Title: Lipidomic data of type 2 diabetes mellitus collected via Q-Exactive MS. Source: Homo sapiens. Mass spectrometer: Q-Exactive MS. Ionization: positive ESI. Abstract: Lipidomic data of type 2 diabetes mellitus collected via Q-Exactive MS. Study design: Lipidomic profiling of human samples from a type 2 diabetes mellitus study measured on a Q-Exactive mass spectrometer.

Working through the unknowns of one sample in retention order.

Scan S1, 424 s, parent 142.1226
57.0707; 1.5 / 58.0659; 33.4 = C3H8N+ (C5H8O lost) / 60.0451; 3.0 / 67.0550; 2.3 / 71.0608; 5.1 / 72.0449; 6.1 = C3H6NO+ (C5H10 lost) / 83.0496; 1.9 / 83.0860; 6.7 = C6H11+ (C2H5NO lost) / 84.0813; 100.0 = C5H10N+ (C3H6O lost) / 85.0845; 2.0 / 100.1122; 5.0 = C6H14N+ (C2H2O lost) / 101.9448; 1.8 / 125.1071; 1.4 / 142.1225; 66.2 = precursor
Which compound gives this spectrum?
Likely formula C8H15NO ([M+H]+, ion C8H16NO+).

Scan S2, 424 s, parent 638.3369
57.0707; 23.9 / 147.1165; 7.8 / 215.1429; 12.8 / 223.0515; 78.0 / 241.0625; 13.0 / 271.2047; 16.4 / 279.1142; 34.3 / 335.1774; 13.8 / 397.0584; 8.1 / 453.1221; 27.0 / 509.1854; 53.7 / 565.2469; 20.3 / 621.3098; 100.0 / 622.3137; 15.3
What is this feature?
Composition C33H54NO7P2+; not identified further.

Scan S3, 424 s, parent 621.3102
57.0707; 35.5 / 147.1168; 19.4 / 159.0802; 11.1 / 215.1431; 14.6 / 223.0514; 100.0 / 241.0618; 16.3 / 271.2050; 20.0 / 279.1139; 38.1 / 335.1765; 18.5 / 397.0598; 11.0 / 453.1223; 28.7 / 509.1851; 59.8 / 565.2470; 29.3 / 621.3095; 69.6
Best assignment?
Likely formula C33H50O7P2 ([M+H]+, ion C33H51O7P2+).

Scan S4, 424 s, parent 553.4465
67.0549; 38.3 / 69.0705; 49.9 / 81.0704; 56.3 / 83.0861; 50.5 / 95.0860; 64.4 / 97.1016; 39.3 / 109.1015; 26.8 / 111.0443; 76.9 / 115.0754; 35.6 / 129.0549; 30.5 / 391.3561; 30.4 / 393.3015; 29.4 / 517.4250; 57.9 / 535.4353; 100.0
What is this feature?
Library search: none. Formula: undetermined. Small ions: 129.0549 C6H9O3+, 115.0754 C6H11O2+, 111.0443 C6H7O2+, 109.1015 C8H13+, 97.1016 C7H13+, 95.0860 C7H11+, 83.0861 C6H11+, 81.0704 C6H9+, 69.0705 C5H9+, 67.0549 C5H7+.

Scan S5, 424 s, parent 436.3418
57.0707; 10.2 = C4H9+ / 71.0862; 20.1 = C5H11+ / 82.9896; 1.9 / 92.0205; 5.0 / 117.0102; 4.7 / 147.0202; 2.1 / 149.0232; 100.0 = C8H5O3+ / 150.0265; 2.4 / 165.0310; 5.0 / 167.0338; 14.8 = C8H7O4+ / 183.0418; 5.0 / 229.0016; 7.4 / 278.2090; 2.1 / 279.1578; 6.1
What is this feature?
Likely formula C26H42O4 ([M+NH4]+, ion C26H46NO4+). Likely class: Benzene and substituted derivatives.
Possible structures for C26H42O4 [M+NH4]+ (probability): 0.11 Dinonyl phthalate, CCCCCCCCCOC(=O)c1ccccc1C(=O)OCCCCCCCCC; 0.05 Octyl decyl phthalate, CCCCCCCCCCOC(=O)c1ccccc1C(=O)OCCCCCCCC; 0.04 1-O-heptyl 2-O-undecyl benzene-1,2-dicarboxylate, CCCCCCCCCCCOC(=O)c1ccccc1C(=O)OCCCCCCC; 0.03 bis(2-ethylheptyl) benzene-1,2-dicarboxylate, CCCCCC(CC)COC(=O)c1ccccc1C(=O)OCC(CC)CCCCC; 0.77 none of these

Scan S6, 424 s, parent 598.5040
69.0705; 11.9 = C5H9+ / 73.0290; 9.4 = C3H5O2+ / 81.0704; 10.0 = C6H9+ / 89.0602; 8.6 / 93.0704; 9.4 = C7H9+ / 95.0859; 22.8 = C7H11+ / 111.0443; 26.7 = C6H7O2+ / 116.9681; 11.6 / 129.0545; 10.7 = C6H9O3+ / 195.0358; 26.5 / 393.3006; 23.0 / 517.4239; 29.1 / 535.4356; 100.0 = C33H59O5+ (C2H9NO lost) / 536.4386; 11.8
Annotation?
Tentative composition C35H68NO6+. A better scan would help confirm this.
Possible structures for C35H64O6 [M+NH4]+ (probability): 0.10 Murisolin, CCCCCCCCCCCCC(O)C1CCC(C(O)CCCCCCCCCCC(O)CC2=CC(C)OC2=O)O1; 0.04 Corossoline, CCCCCCCCCCCCC(O)C1CCC(C(O)CCCCC(O)CCCCCCCC2=CC(C)OC2=O)O1; 0.03 4-deoxyannoreticuin, CCCCCCCCCCCCC(O)C1CCC(C(O)CCCCCC(O)CCCCCCC2=CC(C)OC2=O)O1; 0.83 none of these

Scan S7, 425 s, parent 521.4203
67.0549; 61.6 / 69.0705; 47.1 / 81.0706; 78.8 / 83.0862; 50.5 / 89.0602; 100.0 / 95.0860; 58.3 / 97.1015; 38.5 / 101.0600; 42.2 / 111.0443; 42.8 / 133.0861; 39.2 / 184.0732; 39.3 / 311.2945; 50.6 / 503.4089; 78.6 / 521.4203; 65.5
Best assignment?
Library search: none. Formula: undetermined. Small ions: 133.0861 C6H13O3+, 111.0443 C6H7O2+, 101.0600 C5H9O2+, 97.1015 C7H13+, 95.0860 C7H11+, 89.0602 C4H9O2+, 83.0862 C6H11+, 81.0706 C6H9+, 69.0705 C5H9+, 67.0549 C5H7+. Often a marker: 133.0861 (polyethylene glycol unit), 89.0602 (polyethylene glycol unit); isomers are possible.

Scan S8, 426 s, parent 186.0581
84.9602; 5.0 / 88.0221; 2.2 = C3H6NS+ (C5H6O2 lost) / 92.0235; 0.7 / 93.0576; 4.8 = C6H7N+• / 102.9704; 0.7 / 106.0654; 15.6 = C7H8N+ (CH4O2S lost) / 130.1590; 2.3 / 168.0474; 4.5 = C8H10NOS+ (H2O lost) / 186.0580; 100.0 = precursor
Best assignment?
Tentative composition C8H12NO2S+.

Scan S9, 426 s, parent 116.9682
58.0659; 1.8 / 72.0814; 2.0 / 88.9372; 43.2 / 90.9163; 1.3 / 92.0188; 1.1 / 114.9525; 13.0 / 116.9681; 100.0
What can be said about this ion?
Likely inorganic or metal-containing ion.

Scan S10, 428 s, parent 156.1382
58.0659; 100.0 = C3H8N+ (C6H10O lost) / 70.0658; 3.1 / 73.0765; 7.4 / 74.0608; 6.9 = C3H8NO+ (C6H10 lost) / 92.0180; 3.0 / 92.0240; 7.8 / 96.0811; 10.1 = C6H10N+ (C3H8O lost) / 97.0762; 7.8 / 98.0968; 87.3 = C6H12N+ (C3H6O lost) / 98.9843; 2.6 / 99.0810; 3.0 / 114.9530; 13.6 / 128.9682; 3.0 / 156.1382; 67.8 = precursor
What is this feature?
[M+H]+ of C9H17NO; best candidate, uncertain: Triacetonamine, CC1(C)CC(=O)CC(C)(C)N1.
Possible structures for C9H17NO [M+H]+ (probability): 0.66 Triacetonamine, CC1(C)CC(=O)CC(C)(C)N1; 0.34 none of these

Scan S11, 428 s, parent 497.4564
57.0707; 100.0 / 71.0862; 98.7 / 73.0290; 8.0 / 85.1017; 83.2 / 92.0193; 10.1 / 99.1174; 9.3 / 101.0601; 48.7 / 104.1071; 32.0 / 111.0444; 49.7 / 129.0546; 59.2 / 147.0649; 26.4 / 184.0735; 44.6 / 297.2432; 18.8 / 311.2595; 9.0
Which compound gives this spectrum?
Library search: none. Formula: undetermined. Small ions: 129.0546 C6H9O3+, 111.0444 C6H7O2+, 104.1071 C5H14NO+, 101.0601 C5H9O2+, 99.1174 C7H15+, 85.1017 C6H13+, 73.0290 C3H5O2+, 71.0862 C5H11+. Often a marker: 104.1071 (choline); isomers are possible.

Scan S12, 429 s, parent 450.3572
57.0707; 4.9 = C4H9+ / 59.0612; 52.9 / 60.0816; 100.0 / 71.0862; 13.1 = C5H11+ / 73.0290; 3.3 / 85.1013; 4.6 = C6H13+ / 89.0603; 5.1 / 92.0181; 5.6 / 92.0241; 8.1 / 149.0229; 31.2 = C8H5O3+ / 150.0268; 3.5 / 167.0338; 4.1 = C8H7O4+ / 195.1226; 3.2 / 430.8151; 3.6
Best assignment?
Tentative composition C27H48NO4+. This ion alone may not settle the call.

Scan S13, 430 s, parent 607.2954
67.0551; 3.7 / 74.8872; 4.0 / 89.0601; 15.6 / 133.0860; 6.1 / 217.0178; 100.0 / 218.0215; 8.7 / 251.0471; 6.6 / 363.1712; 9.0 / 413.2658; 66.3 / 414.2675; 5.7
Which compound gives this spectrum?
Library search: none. Formula: undetermined. Small ions: 133.0860 C6H13O3+, 89.0601 C4H9O2+. Often a marker: 89.0601 (polyethylene glycol unit); isomers are possible.

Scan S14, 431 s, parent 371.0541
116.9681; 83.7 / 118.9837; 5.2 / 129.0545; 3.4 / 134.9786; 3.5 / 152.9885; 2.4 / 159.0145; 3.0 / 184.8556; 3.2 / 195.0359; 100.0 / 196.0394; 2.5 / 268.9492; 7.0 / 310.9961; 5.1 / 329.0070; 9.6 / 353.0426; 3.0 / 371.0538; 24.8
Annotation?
Likely metal adduct ion.

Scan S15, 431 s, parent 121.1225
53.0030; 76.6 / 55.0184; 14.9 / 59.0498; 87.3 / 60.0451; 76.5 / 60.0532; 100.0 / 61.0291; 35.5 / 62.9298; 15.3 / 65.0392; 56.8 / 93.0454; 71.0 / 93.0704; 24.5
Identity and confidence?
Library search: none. Formula: undetermined.

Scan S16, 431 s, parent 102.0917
53.0030; 25.4 / 58.0659; 18.4 = C3H8N+ (C2H4O lost) / 59.0499; 100.0 = C3H7O+ (C2H5N lost) / 60.0452; 20.0 = C2H6NO+ (C3H6 lost) / 60.0532; 5.5 / 60.0815; 5.4 = C3H10N+ (C2H2O lost) / 61.0292; 46.2 / 67.9900; 4.4 / 72.0814; 10.1 = C4H10N+ (CH2O lost) / 74.0971; 59.3 = C4H12N+ (CO lost) / 84.0894; 5.4 / 102.0918; 13.8 = precursor
Best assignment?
Tentative composition C5H12NO+.

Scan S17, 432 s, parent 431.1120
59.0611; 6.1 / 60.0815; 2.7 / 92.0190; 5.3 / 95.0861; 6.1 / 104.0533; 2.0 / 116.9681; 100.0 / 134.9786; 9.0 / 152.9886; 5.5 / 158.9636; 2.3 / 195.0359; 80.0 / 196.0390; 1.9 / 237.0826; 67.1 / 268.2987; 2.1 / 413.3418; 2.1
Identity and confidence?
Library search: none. Formula: undetermined. Small ions: 95.0861 C7H11+, 59.0611 C2H7N2+.

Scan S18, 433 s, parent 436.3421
57.0707; 7.3 = C4H9+ / 71.0862; 14.7 = C5H11+ / 92.0204; 2.1 / 113.1326; 2.9 / 149.0233; 100.0 = C8H5O3+ / 150.0269; 2.6 / 167.0339; 12.9 = C8H7O4+ / 279.1580; 5.3 / 376.2606; 1.5 / 391.2835; 3.1 / 394.3467; 2.6
Best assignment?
Likely formula C26H42O4 ([M+NH4]+, ion C26H46NO4+).
Possible structures for C26H42O4 [M+NH4]+ (probability): 0.11 Dinonyl phthalate, CCCCCCCCCOC(=O)c1ccccc1C(=O)OCCCCCCCCC; 0.05 Octyl decyl phthalate, CCCCCCCCCCOC(=O)c1ccccc1C(=O)OCCCCCCCC; 0.04 1-O-heptyl 2-O-undecyl benzene-1,2-dicarboxylate, CCCCCCCCCCCOC(=O)c1ccccc1C(=O)OCCCCCCC; 0.03 bis(2-ethylheptyl) benzene-1,2-dicarboxylate, CCCCCC(CC)COC(=O)c1ccccc1C(=O)OCC(CC)CCCCC; 0.77 none of these

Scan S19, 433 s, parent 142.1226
58.0659; 38.0 = C3H8N+ (C5H8O lost) / 60.0450; 5.0 = C2H6NO+ (C6H10 lost) / 71.0610; 5.8 / 72.0450; 5.1 = C3H6NO+ (C5H10 lost) / 83.0499; 2.0 / 83.0861; 5.3 = C6H11+ (C2H5NO lost) / 84.0814; 100.0 = C5H10N+ (C3H6O lost) / 85.0845; 4.0 / 92.0236; 4.4 / 99.0807; 2.3 / 100.1124; 4.9 = C6H14N+ (C2H2O lost) / 100.9368; 1.8 / 101.9449; 1.7 / 142.1227; 53.3 = precursor
What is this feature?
Likely formula C8H15NO ([M+H]+, ion C8H16NO+).

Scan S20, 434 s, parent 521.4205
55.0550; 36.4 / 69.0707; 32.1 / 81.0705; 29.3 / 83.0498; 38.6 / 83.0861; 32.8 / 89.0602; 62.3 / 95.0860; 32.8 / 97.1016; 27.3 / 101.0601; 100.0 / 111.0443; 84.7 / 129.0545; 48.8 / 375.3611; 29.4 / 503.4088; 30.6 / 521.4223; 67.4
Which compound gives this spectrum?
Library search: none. Formula: undetermined. Small ions: 129.0545 C6H9O3+, 111.0443 C6H7O2+, 101.0601 C5H9O2+, 97.1016 C7H13+, 95.0860 C7H11+, 89.0602 C4H9O2+, 83.0861 C6H11+, 83.0498 C5H7O+, 81.0705 C6H9+. Often a marker: 89.0602 (polyethylene glycol unit); isomers are possible.

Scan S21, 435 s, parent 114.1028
55.0187; 7.9 / 56.0502; 4.7 = C3H6N+ (C2H6N2 lost) / 57.0706; 3.2 / 58.0659; 7.2 = C3H8N+ (C2H4N2 lost) / 68.0503; 3.0 / 70.0658; 6.1 = C4H8N+ (CH4N2 lost) / 71.0611; 100.0 = C3H7N2+ (C2H5N lost) / 72.0450; 8.3 / 72.0814; 16.2 = C4H10N+ (CH2N2 lost) / 79.0548; 4.0 / 88.9373; 12.7 / 92.0235; 3.8 / 96.0812; 21.0 / 114.1028; 58.7 = precursor
Which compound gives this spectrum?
Likely formula C5H11N3 ([M+H]+, ion C5H12N3+).

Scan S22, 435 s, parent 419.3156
57.0707; 30.0 = C4H9+ / 67.0549; 3.3 / 71.0862; 81.1 = C5H11+ / 81.0707; 4.8 = C6H9+ / 85.1016; 41.5 = C6H13+ / 92.0199; 13.2 / 92.0251; 3.8 / 95.0859; 4.1 = C7H11+ / 100.9402; 3.2 / 127.1473; 5.0 / 149.0232; 100.0 = C8H5O3+ / 153.0545; 5.1 = C8H9O3+ / 343.8520; 4.3 / 410.3092; 4.4
Which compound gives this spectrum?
Likely formula C26H42O4 ([M+H]+, ion C26H43O4+).
Possible structures for C26H42O4 [M+H]+ (probability): 0.30 Diisononyl phthalate, CC(C)CCCCCCOC(=O)c1ccccc1C(=O)OCCCCCCC(C)C; 0.05 Bis(3,5,5-trimethylhexyl) phthalate, CC(CCOC(=O)c1ccccc1C(=O)OCCC(C)CC(C)(C)C)CC(C)(C)C; 0.03 bis(2,4-dimethylheptyl) benzene-1,2-dicarboxylate, CCCC(C)CC(C)COC(=O)c1ccccc1C(=O)OCC(C)CC(C)CCC; 0.62 none of these

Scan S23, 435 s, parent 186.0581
84.9603; 4.4 / 88.0222; 2.0 = C3H6NS+ (C5H6O2 lost) / 93.0577; 4.3 = C6H7N+• / 102.9702; 0.5 / 106.0654; 16.2 = C7H8N+ (CH4O2S lost) / 130.1592; 2.1 / 168.0474; 4.9 = C8H10NOS+ (H2O lost) / 186.0579; 100.0 = precursor
Identity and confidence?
Tentative composition C8H12NO2S+.

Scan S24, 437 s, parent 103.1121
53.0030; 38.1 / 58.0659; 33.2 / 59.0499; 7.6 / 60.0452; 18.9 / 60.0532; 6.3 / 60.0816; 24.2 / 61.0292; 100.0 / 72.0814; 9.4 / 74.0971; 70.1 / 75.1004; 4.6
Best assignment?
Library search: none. Formula: undetermined. Small ions: 74.0971 C4H12N+, 72.0814 C4H10N+.

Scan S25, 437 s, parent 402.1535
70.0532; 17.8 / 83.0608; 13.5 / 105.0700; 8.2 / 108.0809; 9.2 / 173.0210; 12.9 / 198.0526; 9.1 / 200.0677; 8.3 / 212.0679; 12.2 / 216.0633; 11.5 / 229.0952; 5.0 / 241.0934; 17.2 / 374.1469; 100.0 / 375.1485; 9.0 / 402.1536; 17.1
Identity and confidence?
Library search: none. Formula: undetermined. Small ions: 108.0809 C7H10N+, 105.0700 C8H9+, 83.0608 C4H7N2+.

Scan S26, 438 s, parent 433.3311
57.0707; 47.3 = C4H9+ / 71.0862; 100.0 = C5H11+ / 85.1017; 68.1 = C6H13+ / 89.0601; 33.1 / 92.0186; 8.1 / 92.0241; 7.7 / 116.9682; 5.2 / 133.0860; 14.5 / 141.1643; 5.0 = C10H21+ / 149.0232; 94.5 = C8H5O3+ / 238.9990; 37.2 / 393.3448; 31.3 / 415.2519; 14.7 / 416.2552; 5.8
Best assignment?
Likely formula C27H44O4 ([M+H]+, ion C27H45O4+).
Possible structures for C27H44O4 [M+H]+ (probability): 0.14 CC(C)CCCCCCCOC(=O)c1ccccc1C(=O)OCCCCCCC(C)C; 0.09 2-O-decyl 1-O-nonyl benzene-1,2-dicarboxylate, CCCCCCCCCCOC(=O)c1ccccc1C(=O)OCCCCCCCCC; 0.77 none of these

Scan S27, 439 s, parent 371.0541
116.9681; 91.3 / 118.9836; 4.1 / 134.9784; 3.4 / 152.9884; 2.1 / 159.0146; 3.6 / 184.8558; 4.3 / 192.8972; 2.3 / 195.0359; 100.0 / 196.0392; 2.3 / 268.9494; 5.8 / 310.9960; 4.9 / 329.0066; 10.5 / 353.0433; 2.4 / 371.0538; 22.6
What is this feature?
Likely metal adduct ion.

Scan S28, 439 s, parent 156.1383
58.0659; 100.0 = C3H8N+ (C6H10O lost) / 67.0551; 1.9 / 70.0657; 2.6 / 73.0767; 9.6 / 74.0608; 2.7 / 81.0704; 6.9 = C6H9+ (C3H9NO lost) / 83.0859; 2.0 / 92.0229; 3.6 / 96.0813; 10.6 = C6H10N+ (C3H8O lost) / 97.0765; 8.9 / 98.0969; 91.6 = C6H12N+ (C3H6O lost) / 99.0807; 2.5 / 114.9526; 9.4 / 156.1382; 60.4 = precursor
What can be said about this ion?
[M+H]+ of C9H17NO; best candidate, uncertain: Triacetonamine, CC1(C)CC(=O)CC(C)(C)N1.
Possible structures for C9H17NO [M+H]+ (probability): 0.66 Triacetonamine, CC1(C)CC(=O)CC(C)(C)N1; 0.34 none of these

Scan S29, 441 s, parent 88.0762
58.0658; 0.6 / 70.0658; 29.7 = C4H8N+ (H2O lost) / 72.0450; 12.1 = C3H6NO+ (CH4 lost) / 72.0813; 1.3 / 72.9988; 2.0 / 88.0762; 100.0 = precursor
Identity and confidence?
Likely formula C4H9NO ([M+H]+, ion C4H10NO+).
